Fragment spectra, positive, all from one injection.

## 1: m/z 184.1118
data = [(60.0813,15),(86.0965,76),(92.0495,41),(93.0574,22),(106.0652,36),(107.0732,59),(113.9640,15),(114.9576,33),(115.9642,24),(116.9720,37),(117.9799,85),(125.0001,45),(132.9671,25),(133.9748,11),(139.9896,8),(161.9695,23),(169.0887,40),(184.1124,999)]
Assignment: Best ion formula, uncertain: C13H14N+. It comes off at 5.2 min.

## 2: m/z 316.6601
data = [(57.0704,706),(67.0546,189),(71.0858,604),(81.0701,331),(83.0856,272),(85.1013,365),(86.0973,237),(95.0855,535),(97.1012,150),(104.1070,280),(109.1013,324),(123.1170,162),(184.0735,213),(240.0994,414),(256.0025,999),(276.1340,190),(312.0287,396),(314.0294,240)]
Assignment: Low-mass fragments fit 109.1013 C8H13+, 104.1070 C5H14NO+, 97.1012 C7H13+, 95.0855 C7H11+, 86.0973 C5H12N+, 85.1013 C6H13+, 83.0856 C6H11+, 81.0701 C6H9+, 71.0858 C5H11+, 67.0546 C5H7+, 57.0704 C4H9+. It comes off at 5.2 min.

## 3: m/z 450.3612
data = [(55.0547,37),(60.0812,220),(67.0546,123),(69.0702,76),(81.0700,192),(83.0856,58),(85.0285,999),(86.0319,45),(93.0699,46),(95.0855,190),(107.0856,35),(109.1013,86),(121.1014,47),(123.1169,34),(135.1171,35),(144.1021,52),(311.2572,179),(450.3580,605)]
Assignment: Ion C27H48NO4+, likely [M]+ of C27H48NO4; structure open. Class: Fatty Acyls. It comes off at 5.2 min.
Annotated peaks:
m/z 450.3580 precursor
m/z 311.2572 C19H35O3+
m/z 144.1021 C7H14NO2+
m/z 121.1014 C9H13+
m/z 109.1013 C8H13+
m/z 95.0855 C7H11+
m/z 93.0699 C7H9+
m/z 85.0285 C4H5O2+
m/z 83.0856 C6H11+
m/z 81.0700 C6H9+
m/z 69.0702 C5H9+
m/z 67.0546 C5H7+
m/z 60.0812 C3H10N+

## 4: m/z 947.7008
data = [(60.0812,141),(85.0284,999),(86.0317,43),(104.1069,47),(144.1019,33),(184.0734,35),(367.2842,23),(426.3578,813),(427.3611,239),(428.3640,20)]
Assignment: Low-mass fragments fit 85.0284 C4H5O2+, 60.0812 C3H10N+. It comes off at 5.3 min.

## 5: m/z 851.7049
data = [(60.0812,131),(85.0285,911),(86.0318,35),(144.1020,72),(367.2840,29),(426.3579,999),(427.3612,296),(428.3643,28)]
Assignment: Possibly a dimer of the ion at 426.3579. Low-mass fragments fit 85.0285 C4H5O2+, 60.0812 C3H10N+. It comes off at 5.3 min.

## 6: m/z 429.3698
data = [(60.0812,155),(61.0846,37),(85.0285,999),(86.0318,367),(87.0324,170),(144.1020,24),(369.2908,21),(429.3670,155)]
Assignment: Best ion formula, uncertain: C24H49N2O4+. This ion alone may not settle the call. It comes off at 5.3 min.
Annotated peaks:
m/z 429.3670 precursor
m/z 85.0285 C4H5O2+
m/z 60.0812 C3H10N+

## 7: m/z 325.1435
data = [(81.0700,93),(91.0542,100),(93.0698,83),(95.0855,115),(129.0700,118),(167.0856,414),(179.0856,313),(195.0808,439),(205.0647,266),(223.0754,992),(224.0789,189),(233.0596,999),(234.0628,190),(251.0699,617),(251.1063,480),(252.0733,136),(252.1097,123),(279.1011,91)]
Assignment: Ion C20H21O4+, likely [M+H]+ of C20H20O4; structure open. It comes off at 5.3 min.
Annotated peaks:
m/z 279.1011 C18H15O3+ loss of C2H6O
m/z 251.1063 C17H15O2+ loss of C3H6O2
m/z 251.0699 C16H11O3+ loss of C4H10O
m/z 223.0754 C15H11O2+
m/z 205.0647 C15H9O+
m/z 195.0808 C14H11O+
m/z 179.0856 C14H11+
m/z 167.0856 C13H11+
m/z 129.0700 C10H9+
m/z 95.0855 C7H11+
m/z 93.0698 C7H9+
m/z 91.0542 C7H7+
m/z 81.0700 C6H9+
Chance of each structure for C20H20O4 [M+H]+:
diethyl (E)-2,3-diphenylbut-2-enedioate, CCOC(=O)C(=C(C(=O)OCC)c1ccccc1)c1ccccc1, p=0.34
not listed, p=0.66

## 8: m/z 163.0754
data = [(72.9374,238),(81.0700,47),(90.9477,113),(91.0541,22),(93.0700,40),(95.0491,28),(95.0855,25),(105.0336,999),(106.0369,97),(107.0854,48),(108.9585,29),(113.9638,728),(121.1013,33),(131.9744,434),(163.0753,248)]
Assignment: Composition C10H11O2+; not identified further. Some main peaks are unassigned, so the spectrum may be mixed. It comes off at 5.4 min.

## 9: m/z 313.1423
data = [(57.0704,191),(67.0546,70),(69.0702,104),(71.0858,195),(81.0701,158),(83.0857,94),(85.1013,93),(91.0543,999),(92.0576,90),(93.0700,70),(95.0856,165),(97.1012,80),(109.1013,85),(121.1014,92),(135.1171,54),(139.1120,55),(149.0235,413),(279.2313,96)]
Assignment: Likely Benzyl butyl phthalate, CCCCOC(=O)c1ccccc1C(=O)OCc1ccccc1 or a close isomer (C19H20O4, [M+H]+). Class: Benzene and substituted derivatives. It comes off at 5.4 min.
Annotated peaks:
m/z 149.0235 C8H5O3+
m/z 139.1120 C9H15O+
m/z 135.1171 C10H15+
m/z 121.1014 C9H13+
m/z 109.1013 C8H13+
m/z 97.1012 C7H13+
m/z 95.0856 C7H11+
m/z 93.0700 C7H9+
m/z 91.0543 C7H7+
m/z 85.1013 C6H13+
m/z 83.0857 C6H11+
m/z 81.0701 C6H9+
m/z 71.0858 C5H11+
m/z 69.0702 C5H9+
m/z 67.0546 C5H7+
m/z 57.0704 C4H9+
Chance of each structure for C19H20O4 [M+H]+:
Benzyl butyl phthalate, CCCCOC(=O)c1ccccc1C(=O)OCc1ccccc1, p=0.35
not listed, p=0.65

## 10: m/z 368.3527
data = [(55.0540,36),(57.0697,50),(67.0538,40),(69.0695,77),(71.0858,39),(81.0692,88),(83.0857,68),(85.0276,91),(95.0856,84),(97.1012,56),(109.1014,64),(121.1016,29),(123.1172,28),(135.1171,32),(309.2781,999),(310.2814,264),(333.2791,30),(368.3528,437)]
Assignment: Tentatively the lipid FA 18:1 ester of choline (C23H46NO2, [M]+). It comes off at 5.4 min.
Annotated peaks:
m/z 368.3528 precursor
m/z 309.2781 C20H37O2+ loss of C3H9N
m/z 109.1014 C8H13+
m/z 97.1012 C7H13+
m/z 95.0856 C7H11+
m/z 85.0276 C4H5O2+
m/z 83.0857 C6H11+
m/z 81.0692 C6H9+
m/z 69.0695 C5H9+
m/z 57.0697 C4H9+

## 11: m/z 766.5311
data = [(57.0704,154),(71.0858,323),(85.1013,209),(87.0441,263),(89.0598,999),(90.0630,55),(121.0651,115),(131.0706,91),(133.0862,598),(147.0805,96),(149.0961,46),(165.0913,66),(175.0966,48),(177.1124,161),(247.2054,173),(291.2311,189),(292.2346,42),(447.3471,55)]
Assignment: Tentatively CCCCCCCCCc1ccc(OCCOCCOCCOCCOCCOCCOCCOCCOCCOCCOCCOCCO)cc1 or a related isomer (C39H72O13, [M+NH4]+). It comes off at 5.4 min.
Annotated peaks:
m/z 291.2311 C19H31O2+
m/z 247.2054 C17H27O+
m/z 177.1124 C8H17O4+
m/z 175.0966 C8H15O4+
m/z 165.0913 C10H13O2+
m/z 149.0961 C10H13O+
m/z 147.0805 C10H11O+
m/z 133.0862 C6H13O3+
m/z 131.0706 C6H11O3+
m/z 121.0651 C8H9O+
m/z 89.0598 C4H9O2+
m/z 87.0441 C4H7O2+
m/z 85.1013 C6H13+
m/z 71.0858 C5H11+
m/z 57.0704 C4H9+
Chance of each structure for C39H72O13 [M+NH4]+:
CCCCCCCCCc1ccc(OCCOCCOCCOCCOCCOCCOCCOCCOCCOCCOCCOCCO)cc1, p=0.33
CCCCCCC(C)(C)c1ccc(OCCOCCOCCOCCOCCOCCOCCOCCOCCOCCOCCOCCO)cc1, p=0.04
not listed, p=0.63

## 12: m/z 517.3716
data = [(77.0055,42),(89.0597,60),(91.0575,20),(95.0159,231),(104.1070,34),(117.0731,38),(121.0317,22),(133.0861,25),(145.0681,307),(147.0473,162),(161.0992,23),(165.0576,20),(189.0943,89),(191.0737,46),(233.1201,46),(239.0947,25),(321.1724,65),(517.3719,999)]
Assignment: Composition C26H54NaO8+; not identified further. This ion alone may not settle the call. It comes off at 5.5 min.

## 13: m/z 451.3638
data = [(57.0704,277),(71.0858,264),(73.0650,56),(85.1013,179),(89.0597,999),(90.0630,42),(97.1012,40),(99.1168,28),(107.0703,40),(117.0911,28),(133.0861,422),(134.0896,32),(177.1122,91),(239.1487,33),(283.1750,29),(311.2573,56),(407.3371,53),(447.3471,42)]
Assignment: Tentatively Hexaethylene glycol monododecyl ether, CCCCCCCCCCCCOCCOCCOCCOCCOCCOCCO or a related isomer (C24H50O7, [M+H]+). Class: Organooxygen compounds. It comes off at 5.6 min.
Annotated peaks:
m/z 407.3371 C22H47O6+ loss of C2H4O
m/z 107.0703 C4H11O3+
m/z 97.1012 C7H13+
m/z 85.1013 C6H13+
m/z 73.0650 C4H9O+
m/z 71.0858 C5H11+
m/z 57.0704 C4H9+
Chance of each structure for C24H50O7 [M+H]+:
Hexaethylene glycol monododecyl ether, CCCCCCCCCCCCOCCOCCOCCOCCOCCOCCO, p=0.55
not listed, p=0.45

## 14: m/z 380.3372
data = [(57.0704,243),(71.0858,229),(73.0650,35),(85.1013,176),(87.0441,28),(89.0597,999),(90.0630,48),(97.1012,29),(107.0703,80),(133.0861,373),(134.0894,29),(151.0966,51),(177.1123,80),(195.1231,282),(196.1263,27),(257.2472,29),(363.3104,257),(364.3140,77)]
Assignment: Likely 3,6,9,12-Tetraoxatetracosan-1-ol, CCCCCCCCCCCCOCCOCCOCCOCCO or a close isomer (C20H42O5, [M+NH4]+). Class: Organooxygen compounds. It comes off at 5.6 min.
Annotated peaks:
m/z 363.3104 C20H43O5+ loss of NH3
m/z 195.1231 C8H19O5+
m/z 151.0966 C6H15O4+
m/z 107.0703 C4H11O3+
m/z 85.1013 C6H13+
m/z 71.0858 C5H11+
m/z 57.0704 C4H9+
Chance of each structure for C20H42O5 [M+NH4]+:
3,6,9,12-Tetraoxatetracosan-1-ol, CCCCCCCCCCCCOCCOCCOCCOCCO, p=0.75
2-[2-[2-[2-(9-methylundecoxy)ethoxy]ethoxy]ethoxy]ethanol, CCC(C)CCCCCCCCOCCOCCOCCOCCO, p=0.03
2-[2-[2-[2-(10-methylundecoxy)ethoxy]ethoxy]ethoxy]ethanol, CC(C)CCCCCCCCCOCCOCCOCCOCCO, p=0.03
not listed, p=0.19

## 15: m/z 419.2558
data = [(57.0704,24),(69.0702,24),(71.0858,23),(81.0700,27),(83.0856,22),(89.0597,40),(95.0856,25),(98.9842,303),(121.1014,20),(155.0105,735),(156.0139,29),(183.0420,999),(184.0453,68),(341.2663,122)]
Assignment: Best ion formula, uncertain: C23H40KO4+. This ion alone may not settle the call. It comes off at 5.6 min.
Annotated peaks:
m/z 183.0420 C7H12KO3+
m/z 155.0105 C5H8KO3+
m/z 98.9842 C2H4KO2+

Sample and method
Species: Mus musculus
MS platform: Q-Exactive
Preparation in this study: Small molecules extracted from frozen mesenteric lymph nodes; analysed on a Q-Exactive mass spectrometer.
Study design: Mesenteric lymph node metabolites from male LDLR knockout mice on a high-fat diet, exposed either to room air or to IHH in a chamber for 4, 6 or 8 weeks. The design compares exposed mice with air controls.
This injection: material: mesenteric lymph node; medium: high-fat diet; genotype: LDLR knockout
Dataset: Mouse Mesenteric Lymph Node Metabolites
Tags: Mouse, Lymph Node
Accession: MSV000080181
